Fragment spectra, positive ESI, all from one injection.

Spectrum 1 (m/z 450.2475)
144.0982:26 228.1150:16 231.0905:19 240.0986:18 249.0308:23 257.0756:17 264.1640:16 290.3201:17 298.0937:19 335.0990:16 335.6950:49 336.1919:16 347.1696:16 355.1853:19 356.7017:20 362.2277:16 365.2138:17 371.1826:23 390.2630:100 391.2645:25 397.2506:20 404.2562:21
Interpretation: Ion formula probably C22H37NNaO7+. Another ion of the same compound would help confirm this. Observed at 225 s.

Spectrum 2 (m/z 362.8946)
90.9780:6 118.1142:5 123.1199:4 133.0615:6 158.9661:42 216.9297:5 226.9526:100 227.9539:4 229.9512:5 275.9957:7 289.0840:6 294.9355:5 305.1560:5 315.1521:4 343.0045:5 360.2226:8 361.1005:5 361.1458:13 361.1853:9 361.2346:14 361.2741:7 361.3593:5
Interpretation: Likely inorganic or metal-containing ion. Observed at 676 s.

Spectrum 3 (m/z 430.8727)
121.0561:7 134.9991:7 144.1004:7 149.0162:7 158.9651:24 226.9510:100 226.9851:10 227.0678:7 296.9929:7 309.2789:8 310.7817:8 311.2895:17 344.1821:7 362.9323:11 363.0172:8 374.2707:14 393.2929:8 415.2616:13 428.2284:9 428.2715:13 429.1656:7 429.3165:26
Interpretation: Likely inorganic or metal-containing ion. This scan alone may not settle the call. Observed at 705 s.

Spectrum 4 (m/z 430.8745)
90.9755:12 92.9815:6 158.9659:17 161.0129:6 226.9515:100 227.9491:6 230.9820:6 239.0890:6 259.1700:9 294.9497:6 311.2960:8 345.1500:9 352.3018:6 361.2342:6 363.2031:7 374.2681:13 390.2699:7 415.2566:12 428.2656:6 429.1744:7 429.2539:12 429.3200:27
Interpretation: Likely inorganic or metal-containing ion. This scan alone may not settle the call. Observed at 735 s.

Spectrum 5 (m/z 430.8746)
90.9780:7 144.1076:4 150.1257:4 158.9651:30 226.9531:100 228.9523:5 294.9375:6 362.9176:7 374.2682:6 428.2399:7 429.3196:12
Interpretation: Likely inorganic or metal-containing ion. Observed at 737 s.

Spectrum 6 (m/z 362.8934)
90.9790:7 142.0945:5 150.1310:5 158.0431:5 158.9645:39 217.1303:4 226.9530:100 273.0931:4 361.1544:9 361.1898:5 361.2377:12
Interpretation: Likely inorganic or metal-containing ion. This scan alone may not settle the call. Observed at 740 s.

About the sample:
Source: Cyanobacteria
Instrument: maXis
Preparation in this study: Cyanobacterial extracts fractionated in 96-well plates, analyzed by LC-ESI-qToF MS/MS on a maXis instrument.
Run details: method: LC-ESI-qToF MS/MS, maXis
Dataset: Cyanobacteria
